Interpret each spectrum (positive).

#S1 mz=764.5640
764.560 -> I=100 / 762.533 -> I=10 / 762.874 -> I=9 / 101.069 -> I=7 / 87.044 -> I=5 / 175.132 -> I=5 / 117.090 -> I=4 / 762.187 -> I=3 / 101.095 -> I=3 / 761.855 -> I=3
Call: Tentative composition C42H79NNaO9+. Another ion of the same compound would help confirm this. Observed at 9.1 min.

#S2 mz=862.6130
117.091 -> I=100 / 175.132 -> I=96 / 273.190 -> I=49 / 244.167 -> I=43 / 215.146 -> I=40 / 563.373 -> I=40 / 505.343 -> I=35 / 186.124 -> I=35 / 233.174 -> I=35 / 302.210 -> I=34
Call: Low-mass fragments fit 117.091 C6H13O2+. Observed at 9.1 min.

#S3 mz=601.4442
317.173 -> I=100 (C19H25O4+) / 601.442 -> I=66 (precursor) / 318.178 -> I=15 / 599.427 -> I=7 / 599.458 -> I=7 / 365.136 -> I=6 / 598.456 -> I=5 / 319.180 -> I=4
Call: Tentative composition C37H61O6+. This scan alone may not settle the call. Observed at 9.1 min.

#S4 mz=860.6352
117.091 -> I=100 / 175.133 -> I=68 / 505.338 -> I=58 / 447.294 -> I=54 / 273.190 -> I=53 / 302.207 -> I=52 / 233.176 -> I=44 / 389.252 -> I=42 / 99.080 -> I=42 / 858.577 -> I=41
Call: Low-mass fragments fit 99.080 C6H11O+. Observed at 9.1 min.

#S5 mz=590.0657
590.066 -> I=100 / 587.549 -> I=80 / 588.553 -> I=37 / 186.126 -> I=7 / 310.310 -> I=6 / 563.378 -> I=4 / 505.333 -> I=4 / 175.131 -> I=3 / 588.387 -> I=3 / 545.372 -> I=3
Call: Likely inorganic or metal-containing ion. Observed at 9.1 min.

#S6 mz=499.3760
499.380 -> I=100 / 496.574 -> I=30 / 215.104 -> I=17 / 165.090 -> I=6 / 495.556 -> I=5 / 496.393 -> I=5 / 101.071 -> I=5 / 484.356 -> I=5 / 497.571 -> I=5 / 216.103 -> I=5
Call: Low-mass fragments fit 101.071 C4H9N2O+. Observed at 9.2 min.

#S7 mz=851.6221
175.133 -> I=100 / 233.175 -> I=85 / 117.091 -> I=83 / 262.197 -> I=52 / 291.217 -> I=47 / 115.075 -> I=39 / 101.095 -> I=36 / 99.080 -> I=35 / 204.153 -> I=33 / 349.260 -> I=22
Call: Low-mass fragments fit 115.075 C6H11O2+. Observed at 9.2 min.

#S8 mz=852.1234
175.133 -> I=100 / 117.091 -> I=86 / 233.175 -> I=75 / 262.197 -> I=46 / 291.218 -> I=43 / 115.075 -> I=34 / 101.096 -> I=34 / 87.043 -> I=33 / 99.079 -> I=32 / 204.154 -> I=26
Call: Low-mass fragments fit 87.043 C4H7O2+. Observed at 9.2 min.

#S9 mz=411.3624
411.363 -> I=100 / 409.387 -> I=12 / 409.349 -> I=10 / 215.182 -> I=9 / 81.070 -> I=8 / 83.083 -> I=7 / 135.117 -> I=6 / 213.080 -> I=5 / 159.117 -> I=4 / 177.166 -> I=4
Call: Ion formula C29H47O+; adduct and structure open. This scan alone may not settle the call. Observed at 9.2 min.

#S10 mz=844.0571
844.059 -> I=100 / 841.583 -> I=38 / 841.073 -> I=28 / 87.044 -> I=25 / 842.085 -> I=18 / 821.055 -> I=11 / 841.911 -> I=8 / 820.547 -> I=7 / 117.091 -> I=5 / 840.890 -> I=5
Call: Low-mass fragments fit 117.091 C6H13O2+, 87.044 C4H7O2+. Observed at 9.2 min.

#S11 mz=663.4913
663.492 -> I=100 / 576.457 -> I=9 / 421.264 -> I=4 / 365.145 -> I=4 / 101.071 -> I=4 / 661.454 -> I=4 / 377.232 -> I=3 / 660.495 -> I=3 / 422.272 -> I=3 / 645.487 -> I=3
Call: Tentative composition C36H68N2NaO7+. Observed at 9.2 min.

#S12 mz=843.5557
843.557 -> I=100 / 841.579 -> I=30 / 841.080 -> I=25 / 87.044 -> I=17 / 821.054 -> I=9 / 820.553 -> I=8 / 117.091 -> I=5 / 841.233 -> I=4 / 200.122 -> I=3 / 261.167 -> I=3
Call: Low-mass fragments fit 117.091 C6H13O2+, 87.044 C4H7O2+. Observed at 9.2 min.

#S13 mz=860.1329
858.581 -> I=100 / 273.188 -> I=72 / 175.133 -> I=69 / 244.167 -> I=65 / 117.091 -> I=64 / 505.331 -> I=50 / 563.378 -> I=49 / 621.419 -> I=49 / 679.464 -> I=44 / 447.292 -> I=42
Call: No confident match or formula. Observed at 9.2 min.

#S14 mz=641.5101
294.244 -> I=100 (C18H32NO2+) / 641.509 -> I=54 (precursor) / 623.502 -> I=53 / 237.222 -> I=51 (C16H29O+) / 399.283 -> I=35 (C21H39N2O5+) / 145.061 -> I=33 (C5H9N2O3+) / 295.250 -> I=30 / 312.256 -> I=28 (C21H32N2+•) / 266.249 -> I=26 / 106.050 -> I=22 (C3H8NO3+)
Call: Ion C36H69N2O7+, likely [M+H]+ of C36H68N2O7; structure open. Likely class: Carboxylic acids and derivatives. Observed at 9.2 min.
Chance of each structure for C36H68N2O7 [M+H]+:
  Topostin D (D640), CCCCCCCCCCCCCC(CC(=O)NCC(=O)NC(CO)C(=O)O)OC(=O)CCCCCCCCCCCC(C)C: 0.14
  CC(C)CCCCCCCCCCCC(=O)OC(CCCCCCCCCCC(C)C)CC(=O)NCC(=O)NC(CO)C(=O)O: 0.14
  NAGlySer 15:0/16:0, CCCCCCCCCCCCCCC(=O)OC(CCCCCCCC)CCCCCCC(=O)NCC(=O)NC(CO)C(=O)O: 0.04
  not listed: 0.68

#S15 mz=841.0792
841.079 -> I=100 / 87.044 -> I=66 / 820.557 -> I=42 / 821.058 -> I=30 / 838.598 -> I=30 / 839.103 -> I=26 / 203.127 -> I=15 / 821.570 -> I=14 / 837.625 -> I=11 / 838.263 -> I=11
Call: Low-mass fragments fit 87.044 C4H7O2+. Observed at 9.2 min.

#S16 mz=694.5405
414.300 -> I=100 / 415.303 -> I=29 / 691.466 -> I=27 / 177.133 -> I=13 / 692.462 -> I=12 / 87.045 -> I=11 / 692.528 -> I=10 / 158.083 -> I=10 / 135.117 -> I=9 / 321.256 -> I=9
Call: Tentative composition C44H72NO5+. Observed at 9.2 min.

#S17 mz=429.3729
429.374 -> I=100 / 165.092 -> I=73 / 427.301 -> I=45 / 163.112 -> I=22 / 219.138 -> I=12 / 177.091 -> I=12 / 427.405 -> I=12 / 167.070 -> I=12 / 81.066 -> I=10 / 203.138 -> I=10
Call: Tentative composition C29H49O2+. Observed at 9.2 min.

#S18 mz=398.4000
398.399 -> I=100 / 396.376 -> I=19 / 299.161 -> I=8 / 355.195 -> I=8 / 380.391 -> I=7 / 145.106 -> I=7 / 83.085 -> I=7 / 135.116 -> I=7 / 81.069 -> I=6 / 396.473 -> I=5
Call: Tentative composition C25H52NO2+. This scan alone may not settle the call. Observed at 9.2 min.

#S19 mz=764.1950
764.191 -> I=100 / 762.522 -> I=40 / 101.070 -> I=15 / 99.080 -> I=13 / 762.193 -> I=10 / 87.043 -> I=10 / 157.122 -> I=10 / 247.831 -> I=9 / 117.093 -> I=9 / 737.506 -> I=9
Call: Low-mass fragments fit 157.122 C9H17O2+. Observed at 9.2 min.

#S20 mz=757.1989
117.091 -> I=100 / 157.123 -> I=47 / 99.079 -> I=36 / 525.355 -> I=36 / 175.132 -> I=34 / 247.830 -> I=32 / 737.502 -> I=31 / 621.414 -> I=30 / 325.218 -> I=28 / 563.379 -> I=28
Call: Low-mass fragments fit 157.123 C9H17O2+, 117.091 C6H13O2+. Observed at 9.2 min.

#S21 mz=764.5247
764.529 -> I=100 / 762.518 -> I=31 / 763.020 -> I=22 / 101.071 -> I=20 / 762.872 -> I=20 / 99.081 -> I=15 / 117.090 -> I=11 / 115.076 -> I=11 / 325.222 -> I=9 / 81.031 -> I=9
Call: Low-mass fragments fit 115.076 C6H11O2+, 101.071 C4H9N2O+, 99.081 C6H11O+. Observed at 9.3 min.

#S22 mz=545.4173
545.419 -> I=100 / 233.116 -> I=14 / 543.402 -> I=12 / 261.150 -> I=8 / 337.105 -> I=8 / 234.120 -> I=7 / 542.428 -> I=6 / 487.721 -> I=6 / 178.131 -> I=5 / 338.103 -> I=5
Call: Tentative composition C34H57O5+. This scan alone may not settle the call. Observed at 9.3 min.

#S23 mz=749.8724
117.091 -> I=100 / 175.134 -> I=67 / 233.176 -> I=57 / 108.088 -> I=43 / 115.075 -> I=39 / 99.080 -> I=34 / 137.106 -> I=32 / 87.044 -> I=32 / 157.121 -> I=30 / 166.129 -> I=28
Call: Low-mass fragments fit 137.106 C8H13N2+, 87.044 C4H7O2+. Observed at 9.3 min.

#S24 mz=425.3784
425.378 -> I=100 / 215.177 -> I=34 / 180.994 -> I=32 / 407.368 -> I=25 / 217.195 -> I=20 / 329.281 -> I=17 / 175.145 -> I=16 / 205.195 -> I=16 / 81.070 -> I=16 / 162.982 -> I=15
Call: Ion formula C30H49O+; adduct and structure open. Observed at 9.3 min.

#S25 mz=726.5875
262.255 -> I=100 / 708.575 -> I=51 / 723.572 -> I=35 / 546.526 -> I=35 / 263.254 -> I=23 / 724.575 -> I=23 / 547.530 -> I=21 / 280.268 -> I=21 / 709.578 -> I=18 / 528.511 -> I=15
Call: Ion formula C42H80NO8+; adduct and structure open. Observed at 9.3 min.

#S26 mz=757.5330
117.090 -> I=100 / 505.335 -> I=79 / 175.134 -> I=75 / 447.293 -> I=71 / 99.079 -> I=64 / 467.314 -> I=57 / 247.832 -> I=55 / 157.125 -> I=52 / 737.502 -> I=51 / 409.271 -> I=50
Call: No annotation. Observed at 9.3 min.

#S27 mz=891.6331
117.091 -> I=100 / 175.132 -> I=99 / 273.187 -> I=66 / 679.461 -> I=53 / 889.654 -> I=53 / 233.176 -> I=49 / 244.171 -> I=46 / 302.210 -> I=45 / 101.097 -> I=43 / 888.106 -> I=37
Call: Low-mass fragments fit 101.097 C6H13O+. Observed at 9.3 min.

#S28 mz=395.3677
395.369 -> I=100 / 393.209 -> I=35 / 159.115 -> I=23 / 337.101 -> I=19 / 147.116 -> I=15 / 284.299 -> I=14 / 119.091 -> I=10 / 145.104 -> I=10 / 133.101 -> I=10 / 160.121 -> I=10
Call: Ion formula C29H47+; adduct and structure open. This scan alone may not settle the call. Observed at 9.3 min.

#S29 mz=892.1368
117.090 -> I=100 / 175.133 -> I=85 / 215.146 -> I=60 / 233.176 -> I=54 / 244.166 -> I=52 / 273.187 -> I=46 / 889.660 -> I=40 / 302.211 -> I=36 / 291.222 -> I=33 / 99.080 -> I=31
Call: No annotation. Observed at 9.3 min.

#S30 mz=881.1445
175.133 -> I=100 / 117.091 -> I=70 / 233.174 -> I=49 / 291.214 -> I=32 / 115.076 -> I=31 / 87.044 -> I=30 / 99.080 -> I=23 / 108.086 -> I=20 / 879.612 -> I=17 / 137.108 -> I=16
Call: Low-mass fragments fit 117.091 C6H13O2+, 115.076 C6H11O2+, 87.044 C4H7O2+. Observed at 9.3 min.

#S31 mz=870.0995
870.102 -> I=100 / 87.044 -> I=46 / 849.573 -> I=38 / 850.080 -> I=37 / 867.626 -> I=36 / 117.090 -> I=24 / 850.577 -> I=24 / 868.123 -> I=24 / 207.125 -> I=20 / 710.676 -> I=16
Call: Low-mass fragments fit 87.044 C4H7O2+. Observed at 9.3 min.

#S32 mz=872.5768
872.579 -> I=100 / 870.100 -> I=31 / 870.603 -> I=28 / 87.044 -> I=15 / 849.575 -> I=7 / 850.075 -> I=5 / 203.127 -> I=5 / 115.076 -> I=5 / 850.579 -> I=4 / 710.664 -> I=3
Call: Low-mass fragments fit 115.076 C6H11O2+, 87.044 C4H7O2+. Observed at 9.4 min.

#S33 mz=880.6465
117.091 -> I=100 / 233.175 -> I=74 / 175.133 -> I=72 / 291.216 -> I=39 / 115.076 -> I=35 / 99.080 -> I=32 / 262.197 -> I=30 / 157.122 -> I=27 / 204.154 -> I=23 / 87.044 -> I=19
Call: Low-mass fragments fit 117.091 C6H13O2+, 87.044 C4H7O2+. Observed at 9.4 min.

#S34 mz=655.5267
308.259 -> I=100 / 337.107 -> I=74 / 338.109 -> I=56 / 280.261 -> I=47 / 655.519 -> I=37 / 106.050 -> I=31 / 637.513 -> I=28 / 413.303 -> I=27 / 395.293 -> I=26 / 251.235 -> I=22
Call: Ion C37H71N2O7+, likely [M+H]+ of C37H70N2O7; structure open. Observed at 9.4 min.

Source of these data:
Species: Homo sapiens
Instrument: maXis
Study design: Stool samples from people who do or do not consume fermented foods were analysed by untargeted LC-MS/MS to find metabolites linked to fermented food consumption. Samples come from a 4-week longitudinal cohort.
Material: feces
Study: Danone fermentation study
Accession: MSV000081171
